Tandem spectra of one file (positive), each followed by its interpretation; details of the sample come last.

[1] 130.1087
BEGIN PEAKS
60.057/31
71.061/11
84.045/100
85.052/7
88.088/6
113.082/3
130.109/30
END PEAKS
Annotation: Likely formula C4H11N5 ([M+H]+, ion C4H12N5+). Some main peaks are unassigned, so the spectrum may be mixed. RT = 121 s

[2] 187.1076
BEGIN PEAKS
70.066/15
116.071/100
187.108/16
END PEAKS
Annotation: Likely Alanyl-proline, CC(N)C(=O)N1CCCC1C(=O)O or a close isomer (C8H14N2O3, [M+H]+). Class: Carboxylic acids and derivatives. Estimated probability 0.74. RT = 140 s.
Possible structures for C8H14N2O3 [M+H]+ (probability): Alanyl-proline, CC(N)C(=O)N1CCCC1C(=O)O: 74%; none of these: 26%
Assigned peaks: m/z 70.066 C4H8N+ (C4H7NO3 lost); m/z 116.071 C5H10NO2+ (C3H5NO lost); m/z 187.108 precursor

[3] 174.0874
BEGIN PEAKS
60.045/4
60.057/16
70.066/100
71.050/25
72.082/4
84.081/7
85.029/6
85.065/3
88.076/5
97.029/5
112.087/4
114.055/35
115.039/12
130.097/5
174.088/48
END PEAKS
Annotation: Tentatively 2-oxoarginine, N=C(N)NCCCC(=O)C(=O)O (C6H11N3O3, [M+H]+). Class: Carboxylic acids and derivatives. Estimated probability 0.67. RT = 126 s.
Possible structures for C6H11N3O3 [M+H]+ (probability): 2-oxoarginine, N=C(N)NCCCC(=O)C(=O)O: 67%; none of these: 33%
Assigned peaks: m/z 60.045 C2H6NO+ (C4H6N2O2 lost); m/z 70.066 C4H8N+ (C2H4N2O3 lost); m/z 71.050 C4H7O+ (C2H5N3O2 lost); m/z 72.082 C4H10N+ (C2H2N2O3 lost); m/z 84.081 C5H10N+ (CH2N2O3 lost); m/z 85.029 C4H5O2+ (C2H7N3O lost); m/z 88.076 C4H10NO+ (C2H2N2O2 lost); m/z 97.029 C5H5O2+ (CH7N3O lost); m/z 112.087 C5H10N3+ (CH2O3 lost); m/z 114.055 C5H8NO2+ (CH4N2O lost); m/z 115.039 C5H7O3+ (CH5N3 lost); m/z 130.097 C5H12N3O+ (CO2 lost); m/z 174.088 precursor

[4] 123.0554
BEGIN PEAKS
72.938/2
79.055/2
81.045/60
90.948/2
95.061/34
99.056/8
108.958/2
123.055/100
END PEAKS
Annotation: Likely imidazole propionate, O=C(O)CCc1c[nH]cn1 (C6H8N2O2, [M+H-H2O]+). Class: Azoles. Estimated probability 0.81. RT = 129 s.
Possible structures for C6H8N2O2 [M+H-H2O]+ (probability): imidazole propionate, O=C(O)CCc1c[nH]cn1: 81%; none of these: 19%
Assigned peaks: m/z 81.045 C4H5N2+ (C2H2O lost); m/z 95.061 C5H7N2+ (CO lost); m/z 123.055 precursor

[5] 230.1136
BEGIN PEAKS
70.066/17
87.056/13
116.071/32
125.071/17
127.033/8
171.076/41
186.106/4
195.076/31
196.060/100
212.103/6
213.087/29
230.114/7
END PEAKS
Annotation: Ion formula C9H16N3O4+; adduct and structure open. Class: Carboxylic acids and derivatives. Estimated probability 1.00. RT = 131 s.
Assigned peaks: m/z 70.066 C4H8N+ (C5H8N2O4 lost); m/z 87.056 C3H7N2O+ (C6H9NO3 lost); m/z 116.071 C5H10NO2+ (C4H6N2O2 lost); m/z 125.071 C6H9N2O+ (C3H7NO3 lost); m/z 171.076 C7H11N2O3+ (C2H5NO lost); m/z 195.076 C9H11N2O3+ (H2O + NH3 lost); m/z 212.103 C9H14N3O3+ (H2O lost); m/z 213.087 C9H13N2O4+ (NH3 lost); m/z 230.114 precursor

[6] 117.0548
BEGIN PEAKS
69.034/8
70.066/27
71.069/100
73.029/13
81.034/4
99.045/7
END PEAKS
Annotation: By mass alone: 99.045 C5H7O2+, 73.029 C3H5O2+. RT = 129 s

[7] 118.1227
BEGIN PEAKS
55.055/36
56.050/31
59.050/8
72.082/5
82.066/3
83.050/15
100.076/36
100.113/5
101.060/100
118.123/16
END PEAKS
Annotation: Likely formula C6H15NO ([M+H]+, ion C6H16NO+). Some main peaks are unassigned, so the spectrum may be mixed. RT = 127 s

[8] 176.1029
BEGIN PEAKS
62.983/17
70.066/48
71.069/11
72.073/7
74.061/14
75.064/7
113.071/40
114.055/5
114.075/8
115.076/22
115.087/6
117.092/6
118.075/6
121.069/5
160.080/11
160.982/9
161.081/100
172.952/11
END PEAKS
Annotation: Likely Citrulline, NC(=O)NCCCC(N)C(=O)O (C6H13N3O3, [M+H]+). Class: Carboxylic acids and derivatives. A better scan would help confirm this. Estimated probability 0.83. RT = 116 s.
Possible structures for C6H13N3O3 [M+H]+ (probability): Citrulline, NC(=O)NCCCC(N)C(=O)O: 83%; none of these: 17%
Assigned peaks: m/z 70.066 C4H8N+ (C2H6N2O3 lost); m/z 74.061 C3H8NO+ (C3H6N2O2 lost); m/z 113.071 C5H9N2O+ (CH5NO2 lost); m/z 114.055 C5H8NO2+ (CH6N2O lost); m/z 115.087 C5H11N2O+ (CH3NO2 lost)

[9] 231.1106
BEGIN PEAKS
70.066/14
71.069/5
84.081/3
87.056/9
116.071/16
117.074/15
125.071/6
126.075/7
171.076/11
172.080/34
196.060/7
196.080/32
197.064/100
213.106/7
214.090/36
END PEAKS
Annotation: Best ion formula, uncertain: C11H16N2NaO2+. This ion alone may not settle the call. Some main peaks are unassigned, so the spectrum may be mixed. RT = 131 s

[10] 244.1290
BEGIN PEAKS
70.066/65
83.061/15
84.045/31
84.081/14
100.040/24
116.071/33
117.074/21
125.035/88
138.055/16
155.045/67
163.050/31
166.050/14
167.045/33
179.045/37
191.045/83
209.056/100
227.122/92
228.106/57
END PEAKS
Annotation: Ion formula C10H18N3O4+; adduct and structure open. This ion alone may not settle the call. Estimated probability 0.95. RT = 133 s.
Assigned peaks: m/z 70.066 C4H8N+ (C6H10N2O4 lost); m/z 83.061 C4H7N2+ (C6H11NO4 lost); m/z 84.045 C4H6NO+ (C6H12N2O3 lost); m/z 84.081 C5H10N+ (C5H8N2O4 lost); m/z 100.040 C4H6NO2+ (C6H12N2O2 lost); m/z 116.071 C5H10NO2+ (C5H8N2O2 lost); m/z 125.035 C5H5N2O2+ (C5H13NO2 lost); m/z 138.055 C7H8NO2+ (C3H10N2O2 lost); m/z 155.045 C6H7N2O3+ (C4H11NO lost); m/z 166.050 C8H8NO3+ (C2H10N2O lost); m/z 167.045 C7H7N2O3+ (C3H11NO lost)

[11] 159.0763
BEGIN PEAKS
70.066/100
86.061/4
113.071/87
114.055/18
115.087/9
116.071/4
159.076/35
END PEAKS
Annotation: Likely formula C6H10N2O3 ([M+H]+, ion C6H11N2O3+). Class: Carboxylic acids and derivatives. Estimated probability 0.86. RT = 118 s.
Possible structures for C6H10N2O3 [M+H]+ (probability): NC(CCCN=C=O)C(=O)O (in silico): 9%; 2-oxo-1,3-diazepane-4-carboxylic acid, O=C1NCCCC(C(=O)O)N1: 7%; none of these: 84%
Assigned peaks: m/z 70.066 C4H8N+ (C2H3NO3 lost); m/z 113.071 C5H9N2O+ (CH2O2 lost); m/z 114.055 C5H8NO2+ (CH3NO lost); m/z 115.087 C5H11N2O+ (CO2 lost); m/z 116.071 C5H10NO2+ (HNCO lost); m/z 159.076 precursor

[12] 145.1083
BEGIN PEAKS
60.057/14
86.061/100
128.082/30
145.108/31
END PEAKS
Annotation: Likely 4-guanidinobutanamide, NC(=O)CCCN=C(N)N (C5H12N4O, [M+H]+). Class: Carboxylic acids and derivatives. Estimated probability 0.85. RT = 120 s.
Possible structures for C5H12N4O [M+H]+ (probability): 4-guanidinobutanamide, NC(=O)CCCN=C(N)N: 85%; 4-(hydrazinylmethylideneamino)butanamide, NN=CNCCCC(N)=O: 4%; none of these: 11%
Assigned peaks: m/z 86.061 C4H8NO+ from *CCCC(N)=O; m/z 128.082 C5H10N3O+ (NH3 lost); m/z 145.108 precursor

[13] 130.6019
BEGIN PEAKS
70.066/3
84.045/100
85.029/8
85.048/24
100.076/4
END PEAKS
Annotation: Not annotated. RT = 117 s

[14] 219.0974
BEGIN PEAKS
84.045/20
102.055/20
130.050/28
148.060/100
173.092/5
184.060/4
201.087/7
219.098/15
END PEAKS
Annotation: Likely Alanine glutamate, CC(N)C(=O)NC(CCC(=O)O)C(=O)O or a close isomer (C8H14N2O5, [M+H]+). Class: Carboxylic acids and derivatives. Estimated probability 0.82. RT = 123 s.
Possible structures for C8H14N2O5 [M+H]+ (probability): Alanine glutamate, CC(N)C(=O)NC(CCC(=O)O)C(=O)O: 82%; none of these: 18%
Assigned peaks: m/z 84.045 C4H6NO+ (C4H9NO4 lost); m/z 102.055 C4H8NO2+ (C4H7NO3 lost); m/z 130.050 C5H8NO3+ (C3H7NO2 lost); m/z 148.060 C5H10NO4+ (C3H5NO lost); m/z 173.092 C7H13N2O3+ (CH2O2 lost); m/z 184.060 C8H10NO4+ (H2O + NH3 lost); m/z 201.087 C8H13N2O4+ (H2O lost); m/z 219.098 precursor

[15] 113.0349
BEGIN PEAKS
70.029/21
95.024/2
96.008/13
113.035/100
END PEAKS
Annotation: Likely Uracil, O=c1cc[nH]c(=O)[nH]1 (C4H4N2O2, [M+H]+). Class: Diazines. Estimated probability 0.80. RT = 144 s.
Possible structures for C4H4N2O2 [M+H]+ (probability): Uracil, O=c1cc[nH]c(=O)[nH]1: 80%; none of these: 20%
Assigned peaks: m/z 70.029 C3H4NO+ (HNCO lost); m/z 95.024 C4H3N2O+ (H2O lost); m/z 96.008 C4H2NO2+ (NH3 lost); m/z 113.035 precursor

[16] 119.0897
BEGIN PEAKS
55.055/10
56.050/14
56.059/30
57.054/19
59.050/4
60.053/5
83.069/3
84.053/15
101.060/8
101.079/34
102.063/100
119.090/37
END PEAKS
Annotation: Precursor loses NH3 to 102.063, H2O to 101.079, H2O + NH3 to 84.053. RT = 124 s

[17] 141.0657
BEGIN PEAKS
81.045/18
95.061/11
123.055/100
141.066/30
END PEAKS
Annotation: Tentatively imidazole propionate, O=C(O)CCc1c[nH]cn1 (C6H8N2O2, [M+H]+). Class: Azoles. Estimated probability 0.53. RT = 127 s.
Possible structures for C6H8N2O2 [M+H]+ (probability): imidazole propionate, O=C(O)CCc1c[nH]cn1: 53%; 2-(1,2-dihydropyrazin-2-yl)acetic acid, O=C(O)CC1C=NC=CN1: 5%; none of these: 42%
Assigned peaks: m/z 81.045 C4H5N2+ (C2H4O2 lost); m/z 95.061 C5H7N2+ (CH2O2 lost); m/z 123.055 C6H7N2O+ (H2O lost); m/z 141.066 precursor

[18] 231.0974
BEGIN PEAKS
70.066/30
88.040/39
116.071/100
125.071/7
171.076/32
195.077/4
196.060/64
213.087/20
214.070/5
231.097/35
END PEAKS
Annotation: Likely Aspartyl-proline, NC(CC(=O)O)C(=O)N1CCCC1C(=O)O or a close isomer (C9H14N2O5, [M+H]+). Class: Carboxylic acids and derivatives. Estimated probability 0.71. RT = 139 s.
Possible structures for C9H14N2O5 [M+H]+ (probability): Aspartyl-proline, NC(CC(=O)O)C(=O)N1CCCC1C(=O)O: 71%; none of these: 29%
Assigned peaks: m/z 70.066 C4H8N+ (C5H7NO5 lost); m/z 88.040 C3H6NO2+ (C6H9NO3 lost); m/z 116.071 C5H10NO2+ (C4H5NO3 lost); m/z 125.071 C6H9N2O+ (C3H6O4 lost); m/z 171.076 C7H11N2O3+ (C2H4O2 lost); m/z 195.077 C9H11N2O3+ (2 H2O lost); m/z 196.060 C9H10NO4+ (H2O + NH3 lost); m/z 231.097 precursor

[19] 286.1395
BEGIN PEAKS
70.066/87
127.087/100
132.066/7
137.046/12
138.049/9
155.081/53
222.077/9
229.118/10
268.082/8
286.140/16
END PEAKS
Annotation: Likely Glycyl-prolyl-hydroxyproline, NCC(=O)N1CCCC1C(=O)N1CC(O)CC1C(=O)O or a close isomer (C12H19N3O5, [M+H]+). Class: Carboxylic acids and derivatives. Estimated probability 0.77. RT = 137 s.
Possible structures for C12H19N3O5 [M+H]+ (probability): Glycyl-prolyl-hydroxyproline, NCC(=O)N1CCCC1C(=O)N1CC(O)CC1C(=O)O: 77%; Gly-Pro-Hyp, NCC(=O)N1CCCC1C(=O)N1CCC(O)C1C(=O)O: 3%; none of these: 20%
Assigned peaks: m/z 70.066 C4H8N+; m/z 127.087 C6H11N2O+ (C6H9NO4 lost); m/z 132.066 C5H10NO3+ (C7H10N2O2 lost); m/z 137.046 C4H9O5+ (C8H11N3 lost); m/z 155.081 C7H11N2O2+ (C5H9NO3 lost); m/z 222.077 C11H12NO4+ (CH8N2O lost); m/z 229.118 C10H17N2O4+ (C2H3NO lost); m/z 286.140 precursor

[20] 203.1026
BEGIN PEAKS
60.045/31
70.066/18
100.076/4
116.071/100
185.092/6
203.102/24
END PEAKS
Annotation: Likely Ser-Pro, NC(CO)C(=O)N1CCCC1C(=O)O or a close isomer (C8H14N2O4, [M+H]+). Class: Carboxylic acids and derivatives. Estimated probability 0.71. RT = 130 s.
Possible structures for C8H14N2O4 [M+H]+ (probability): Ser-Pro, NC(CO)C(=O)N1CCCC1C(=O)O: 71%; none of these: 29%
Assigned peaks: m/z 60.045 C2H6NO+ (C6H9NO3 lost); m/z 70.066 C4H8N+ (C4H7NO4 lost); m/z 100.076 C5H10NO+ (C3H5NO3 lost); m/z 116.071 C5H10NO2+ (C3H5NO2 lost); m/z 185.092 C8H13N2O3+ (H2O lost); m/z 203.102 precursor

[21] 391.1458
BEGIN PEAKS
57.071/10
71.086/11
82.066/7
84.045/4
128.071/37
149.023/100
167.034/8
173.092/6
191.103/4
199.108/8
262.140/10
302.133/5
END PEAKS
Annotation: By mass alone: 128.071 C6H10NO2+, 82.066 C5H8N+. RT = 120 s

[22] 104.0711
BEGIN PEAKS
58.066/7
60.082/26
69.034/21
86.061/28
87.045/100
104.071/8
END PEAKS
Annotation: Precursor loses NH3 to 87.045, H2O to 86.061, H2O + NH3 to 69.034, CO2 to 60.082. By mass alone: 87.045 C4H7O2+, 86.061 C4H8NO+. RT = 118 s

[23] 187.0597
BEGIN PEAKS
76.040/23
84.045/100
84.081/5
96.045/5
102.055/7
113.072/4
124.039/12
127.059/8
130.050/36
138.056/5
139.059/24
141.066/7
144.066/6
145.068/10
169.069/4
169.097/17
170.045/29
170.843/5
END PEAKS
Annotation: Best ion formula, uncertain: C8H11O5+. This ion alone may not settle the call. Some main peaks are unassigned, so the spectrum may be mixed. RT = 120 s

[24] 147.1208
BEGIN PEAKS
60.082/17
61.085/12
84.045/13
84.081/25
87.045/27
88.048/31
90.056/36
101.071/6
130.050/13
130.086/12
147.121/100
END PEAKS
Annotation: Ion formula C7H16NO2+; adduct and structure open. The selected precursor is its M+1 isotope peak. Estimated probability 0.98. RT = 122 s

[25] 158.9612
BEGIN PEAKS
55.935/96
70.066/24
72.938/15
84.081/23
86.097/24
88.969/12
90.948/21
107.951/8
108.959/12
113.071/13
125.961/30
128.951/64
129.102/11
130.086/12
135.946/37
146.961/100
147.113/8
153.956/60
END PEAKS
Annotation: Likely inorganic or metal-containing ion. Estimated probability 0.80. RT = 138 s

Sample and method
Instrument: Q Exactive
Study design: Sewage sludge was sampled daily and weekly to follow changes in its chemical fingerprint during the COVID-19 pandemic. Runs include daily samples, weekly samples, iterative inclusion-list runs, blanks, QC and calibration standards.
Run details: method: iterative inclusion list acquisition; material: sewage sludge
Title: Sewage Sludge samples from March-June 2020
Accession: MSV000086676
